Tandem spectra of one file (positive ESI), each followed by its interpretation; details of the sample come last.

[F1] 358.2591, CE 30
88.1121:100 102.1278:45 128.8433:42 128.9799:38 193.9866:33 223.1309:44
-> Ion formula probably C19H36NO5+. A better scan would help confirm this. Much of the strong signal is not assigned to this ion. The spectrum may be mixed. tR 27.7 min.

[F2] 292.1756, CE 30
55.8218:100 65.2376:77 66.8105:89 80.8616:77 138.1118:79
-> Composition C13H26NO6+; not identified further. This ion alone may not settle the call. Much of the strong signal is not assigned to this ion. The spectrum may be mixed. tR 27.8 min.

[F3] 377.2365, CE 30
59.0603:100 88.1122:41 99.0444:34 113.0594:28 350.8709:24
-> Ion formula probably C18H34NO7+. The selected precursor is its M+1 isotope peak. The spectrum may be mixed. tR 27.8 min.

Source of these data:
Organism: Caenorhabditis elegans
Mass spectrometer: Thermo Orbitrap ID-X Tribrid
This injection: time: day 1 adult; genotype: osm-8(dr170) ptr-23(dr180) double mutant; medium: NGM plates with OP50, 51 mM NaCl; method: positive mode lipidomics, C18; material: whole worms (day 1 adults); chromatography: Reversed phase; Thermo Accucore Vanquish C18+ UHPLC (100 x 2.1mm, 1.5um)
Project: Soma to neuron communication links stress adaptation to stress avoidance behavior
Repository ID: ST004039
